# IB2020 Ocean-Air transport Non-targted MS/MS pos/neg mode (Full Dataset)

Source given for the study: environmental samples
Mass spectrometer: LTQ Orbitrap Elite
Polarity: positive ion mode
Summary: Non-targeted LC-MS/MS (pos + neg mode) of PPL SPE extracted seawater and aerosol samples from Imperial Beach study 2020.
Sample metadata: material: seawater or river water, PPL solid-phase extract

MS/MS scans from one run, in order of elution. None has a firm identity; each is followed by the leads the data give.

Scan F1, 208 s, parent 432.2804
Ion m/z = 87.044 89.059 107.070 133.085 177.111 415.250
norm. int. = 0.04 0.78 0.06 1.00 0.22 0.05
assignment = [C4H7O2+] [C4H9O2+ (piece *CCOCCO)] [C4H11O3+ (piece *OCCOCCO)] [C6H13O3+ (piece *CCOCCOCCO)] [C8H17O4+ (piece *CCOCCOCCOCCO)] -
Best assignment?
Likely Nonaethylene glycol, OCCOCCOCCOCCOCCOCCOCCOCCOCCO (C18H38O10, [M+NH4]+). Class: Organooxygen compounds. Estimated probability 0.88.
Possible structures for C18H38O10 [M+NH4]+ (probability): 0.88 Nonaethylene glycol, OCCOCCOCCOCCOCCOCCOCCOCCOCCO; 0.12 other

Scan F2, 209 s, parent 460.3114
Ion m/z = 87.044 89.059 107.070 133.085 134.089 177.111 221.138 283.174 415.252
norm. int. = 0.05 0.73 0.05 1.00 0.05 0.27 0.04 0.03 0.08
assignment = [C4H7O2+] [C4H9O2+] [C4H11O3+] [C6H13O3+] - [C8H17O4+] - - [C18H39O10+ (loss of C2H7N)]
Annotation?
[M+NH4]+ of C20H42O10; best candidate, uncertain: PEG-10EO, CCOCCOCCOCCOCCOCCOCCOCCOCCOCCO. Class: Organooxygen compounds. Estimated probability 0.55.
Possible structures for C20H42O10 [M+NH4]+ (probability): 0.55 PEG-10EO, CCOCCOCCOCCOCCOCCOCCOCCOCCOCCO; 0.45 other

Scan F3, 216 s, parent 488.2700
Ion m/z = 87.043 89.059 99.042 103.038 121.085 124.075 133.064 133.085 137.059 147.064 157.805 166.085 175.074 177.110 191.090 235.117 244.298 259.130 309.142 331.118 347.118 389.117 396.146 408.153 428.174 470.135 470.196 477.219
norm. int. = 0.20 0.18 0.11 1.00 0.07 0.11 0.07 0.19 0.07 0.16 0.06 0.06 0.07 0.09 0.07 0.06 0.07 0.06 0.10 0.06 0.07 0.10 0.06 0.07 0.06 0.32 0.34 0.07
assignment = [C4H7O2+] [C4H9O2+] - [C4H7O3+] [C5H13O3+] - [C9H9O+] [C6H13O3+] [C8H9O2+] [C6H11O4+] - [C9H12NO2+] [C11H11O2+] [C8H17O4+] [C8H15O5+] [C10H19O6+] - - - - - - - - - - - -
Identity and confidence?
Ion C20H42NO12+, likely [M+NH4]+ of C20H38O12; structure open. This scan alone may not settle the call. Estimated probability 0.87.

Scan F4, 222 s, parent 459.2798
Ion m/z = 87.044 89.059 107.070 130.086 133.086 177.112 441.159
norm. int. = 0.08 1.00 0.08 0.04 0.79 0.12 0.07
assignment = [C4H7O2+] [C4H9O2+ (piece *CCOCCO)] [C4H11O3+ (piece *OCCOCCO)] - [C6H13O3+ (piece *CCOCCOCCO)] - -
Which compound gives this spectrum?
Likely decaethylene glycol, OCCOCCOCCOCCOCCOCCOCCOCCOCCOCCO (C20H42O11, [M+H]+). Class: Organooxygen compounds. Estimated probability 0.71.
Possible structures for C20H42O11 [M+H]+ (probability): 0.71 decaethylene glycol, OCCOCCOCCOCCOCCOCCOCCOCCOCCOCCO; 0.29 other

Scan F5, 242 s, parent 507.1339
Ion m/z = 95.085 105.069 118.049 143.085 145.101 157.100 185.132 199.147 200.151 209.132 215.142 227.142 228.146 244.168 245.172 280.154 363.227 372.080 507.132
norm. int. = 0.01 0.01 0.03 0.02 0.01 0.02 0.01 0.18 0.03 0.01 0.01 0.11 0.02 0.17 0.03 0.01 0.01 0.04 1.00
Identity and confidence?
By mass alone: 157.100 C12H13+, 143.085 C11H11+, 118.049 C4H8NO3+.

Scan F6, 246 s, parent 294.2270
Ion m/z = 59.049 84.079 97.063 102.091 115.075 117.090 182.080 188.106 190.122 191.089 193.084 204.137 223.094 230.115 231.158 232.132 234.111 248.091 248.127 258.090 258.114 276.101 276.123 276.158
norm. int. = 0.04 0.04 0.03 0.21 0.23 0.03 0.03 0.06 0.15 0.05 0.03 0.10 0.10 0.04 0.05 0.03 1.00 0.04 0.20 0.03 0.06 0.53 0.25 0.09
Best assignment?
Composition C14H32NO5+; not identified further. This scan alone may not settle the call.

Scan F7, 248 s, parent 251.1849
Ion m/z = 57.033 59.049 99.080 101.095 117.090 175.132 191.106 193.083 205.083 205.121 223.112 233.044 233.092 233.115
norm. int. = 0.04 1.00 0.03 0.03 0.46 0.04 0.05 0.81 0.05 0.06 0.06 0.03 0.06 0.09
assignment = - [C3H7O+ (loss of C9H20O4)] - - [C6H13O2+ (loss of C6H14O3)] [C9H19O3+ (loss of C3H8O2)] - - - - - - - -
What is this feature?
Ion C12H27O5+, likely [M+H]+ of C12H26O5; structure open. This scan alone may not settle the call. Estimated probability 0.88.
Possible structures for C12H26O5 [M+H]+ (probability): 0.38 Tetrapropylene glycol, CC(O)COC(C)COC(C)COC(C)CO; 0.05 CC(O)COC(C)COCC(C)OCC(C)O; 0.57 other

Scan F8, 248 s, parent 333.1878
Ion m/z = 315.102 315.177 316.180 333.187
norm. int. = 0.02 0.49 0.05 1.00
assignment = - [C14H28NaO6+ (loss of H2O)] - [C14H30NaO7+ precursor]
Annotation?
Ion C14H30NaO7+, likely [M+Na]+ of C14H30O7; structure open. Class: Organooxygen compounds. Another ion of the same compound would help confirm this. Estimated probability 0.89.

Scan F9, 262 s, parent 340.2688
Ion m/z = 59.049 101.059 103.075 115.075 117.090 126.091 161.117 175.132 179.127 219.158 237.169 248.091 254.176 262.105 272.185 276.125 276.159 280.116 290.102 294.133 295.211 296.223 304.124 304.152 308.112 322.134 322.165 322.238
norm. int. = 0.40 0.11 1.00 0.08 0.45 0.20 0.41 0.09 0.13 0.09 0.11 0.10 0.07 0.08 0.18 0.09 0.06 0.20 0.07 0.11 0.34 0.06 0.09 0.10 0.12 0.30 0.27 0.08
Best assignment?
Losses from the precursor: C2H7N to 295.211. By mass alone: 126.091 C7H12NO+, 117.090 C6H13O2+, 115.075 C6H11O2+, 103.075 C5H11O2+, 101.059 C5H9O2+, 59.049 C3H7O+.

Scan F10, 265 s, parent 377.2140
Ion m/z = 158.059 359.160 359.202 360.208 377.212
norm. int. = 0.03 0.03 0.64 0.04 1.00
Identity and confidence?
Losses from the precursor: H2O to 359.202. Formula candidates: C22H33O3S+, score 0.26.

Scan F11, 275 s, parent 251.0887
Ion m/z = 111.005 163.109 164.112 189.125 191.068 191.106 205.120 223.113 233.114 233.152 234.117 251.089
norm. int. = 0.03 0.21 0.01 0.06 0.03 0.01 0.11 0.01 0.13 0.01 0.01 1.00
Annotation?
Tentative composition C11H16NaO5+.

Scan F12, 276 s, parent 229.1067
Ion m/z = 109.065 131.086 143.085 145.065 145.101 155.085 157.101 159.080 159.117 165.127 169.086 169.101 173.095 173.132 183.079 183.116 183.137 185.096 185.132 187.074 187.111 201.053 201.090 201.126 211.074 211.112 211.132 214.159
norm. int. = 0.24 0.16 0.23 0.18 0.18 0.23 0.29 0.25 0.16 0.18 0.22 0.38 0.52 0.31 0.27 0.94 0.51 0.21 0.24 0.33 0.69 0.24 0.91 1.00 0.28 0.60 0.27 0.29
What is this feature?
Losses from the precursor: C2H4O2 to 169.086.

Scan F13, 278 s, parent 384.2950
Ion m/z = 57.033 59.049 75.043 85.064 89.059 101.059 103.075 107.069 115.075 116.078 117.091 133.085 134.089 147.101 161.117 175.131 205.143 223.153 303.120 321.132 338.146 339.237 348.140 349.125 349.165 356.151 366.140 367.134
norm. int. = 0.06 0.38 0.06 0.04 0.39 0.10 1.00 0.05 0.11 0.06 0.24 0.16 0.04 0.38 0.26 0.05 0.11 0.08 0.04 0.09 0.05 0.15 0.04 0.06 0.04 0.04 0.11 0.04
assignment = [C3H5O+] [C3H7O+] [C3H7O2+] [C5H9O+] [C4H9O2+] [C5H9O2+] [C5H11O2+] [C4H11O3+] [C6H11O2+] - [C6H13O2+] [C6H13O3+] - [C7H15O3+] [C8H17O3+] [C9H19O3+] [C10H21O4+ (loss of C8H21NO3)] [C10H23O5+ (loss of C8H19NO2)] - - - - - - - - - -
What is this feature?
Ion C18H42NO7+, likely [M+NH4]+ of C18H38O7; structure open. Estimated probability 0.77.

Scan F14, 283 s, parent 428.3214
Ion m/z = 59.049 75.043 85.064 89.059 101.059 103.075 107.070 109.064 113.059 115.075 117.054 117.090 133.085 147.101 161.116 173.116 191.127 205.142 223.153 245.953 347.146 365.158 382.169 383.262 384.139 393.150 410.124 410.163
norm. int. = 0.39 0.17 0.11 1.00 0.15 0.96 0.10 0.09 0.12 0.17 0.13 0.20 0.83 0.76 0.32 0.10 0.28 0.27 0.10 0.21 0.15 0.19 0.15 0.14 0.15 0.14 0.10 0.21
assignment = [C3H7O+] [C3H7O2+] [C5H9O+] [C4H9O2+] [C5H9O2+] [C5H11O2+] [C4H11O3+] [C7H9O+] [C6H9O2+] [C6H11O2+] [C5H9O3+] [C6H13O2+] [C6H13O3+] [C7H15O3+] [C8H17O3+] [C9H17O3+] [C9H19O4+] [C10H21O4+] [C10H23O5+] - - - - [C18H39O8+ (loss of C2H7N)] - - - -
Which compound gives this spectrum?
Tentative composition C20H46NO8+. This spectrum alone may not be enough to confirm it. Estimated probability 0.68.

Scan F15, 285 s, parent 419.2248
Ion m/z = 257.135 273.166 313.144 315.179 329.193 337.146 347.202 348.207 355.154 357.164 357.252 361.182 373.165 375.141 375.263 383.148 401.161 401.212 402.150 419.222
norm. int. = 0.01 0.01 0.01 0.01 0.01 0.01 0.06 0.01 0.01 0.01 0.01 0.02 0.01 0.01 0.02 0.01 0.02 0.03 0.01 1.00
assignment = [C11H22NaO5+ (loss of C7H14O4)] [C12H26NaO5+ (loss of C6H10O4)] - [C16H27O6+ (loss of C2H9NaO3)] - [C12H26NaO9+ (loss of C6H10)] [C15H32NaO7+ (loss of C3H4O2)] - - - - [C15H30NaO8+ (loss of C3H6O)] - - - - - [C18H34NaO8+ (loss of H2O)] - [C18H36NaO9+ precursor]
Identity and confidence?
Tentative composition C18H36NaO9+. Estimated probability 0.51.

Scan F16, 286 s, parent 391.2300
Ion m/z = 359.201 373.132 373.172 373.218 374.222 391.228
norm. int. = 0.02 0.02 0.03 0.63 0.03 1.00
assignment = - - - [C15H29N6O5+ (loss of H2O)] - [C15H31N6O6+ precursor]
Best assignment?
[M+H]+ of C15H30N6O6; best candidate, uncertain: OCCN(CCO)c1nc(N(CCO)CCO)nc(N(CCO)CCO)n1. This scan alone may not settle the call. Estimated probability 0.60.
Possible structures for C15H30N6O6 [M+H]+ (probability): 0.60 OCCN(CCO)c1nc(N(CCO)CCO)nc(N(CCO)CCO)n1; 0.40 other

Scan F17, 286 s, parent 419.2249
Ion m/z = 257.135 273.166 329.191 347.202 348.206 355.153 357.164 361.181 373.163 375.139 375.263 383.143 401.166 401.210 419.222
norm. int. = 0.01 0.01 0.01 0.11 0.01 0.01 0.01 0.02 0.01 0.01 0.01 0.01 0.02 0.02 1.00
assignment = [C11H22NaO5+ (loss of C7H14O4)] [C12H26NaO5+ (loss of C6H10O4)] [C15H30NaO6+ (loss of C3H6O3)] [C15H32NaO7+ (loss of C3H4O2)] - - - [C15H30NaO8+ (loss of C3H6O)] - - - - - - [C18H36NaO9+ precursor]
Which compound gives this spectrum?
Tentative composition C18H36NaO9+. Estimated probability 0.51.

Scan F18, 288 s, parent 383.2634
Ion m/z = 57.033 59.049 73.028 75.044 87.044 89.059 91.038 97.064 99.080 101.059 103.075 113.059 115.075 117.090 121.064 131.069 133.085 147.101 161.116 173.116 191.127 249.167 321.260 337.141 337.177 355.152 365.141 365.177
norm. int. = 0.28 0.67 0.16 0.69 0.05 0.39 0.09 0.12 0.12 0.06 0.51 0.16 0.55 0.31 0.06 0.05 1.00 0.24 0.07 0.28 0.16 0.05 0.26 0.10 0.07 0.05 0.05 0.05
assignment = [C3H5O+] [C3H7O+] [C3H5O2+] [C3H7O2+] [C4H7O2+] [C4H9O2+] [C3H7O3+] [C6H9O+] [C6H11O+] [C5H9O2+] [C5H11O2+] [C6H9O2+] [C6H11O2+] [C6H13O2+] [C8H9O+] [C6H11O3+] [C6H13O3+] [C7H15O3+] [C8H17O3+] [C9H17O3+] [C9H19O4+ (loss of C9H20O4)] - - - - - - -
Identity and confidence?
Ion C18H39O8+, likely [M+H]+ of C18H38O8; structure open. Estimated probability 0.82.

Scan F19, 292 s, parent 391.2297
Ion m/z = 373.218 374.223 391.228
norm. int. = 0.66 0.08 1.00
assignment = [C15H29N6O5+ (loss of H2O)] - [C15H31N6O6+ precursor]
Identity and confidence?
[M+H]+ of C15H30N6O6; best candidate, uncertain: OCCN(CCO)c1nc(N(CCO)CCO)nc(N(CCO)CCO)n1. This scan alone may not settle the call. Estimated probability 0.65.
Possible structures for C15H30N6O6 [M+H]+ (probability): 0.65 OCCN(CCO)c1nc(N(CCO)CCO)nc(N(CCO)CCO)n1; 0.35 other
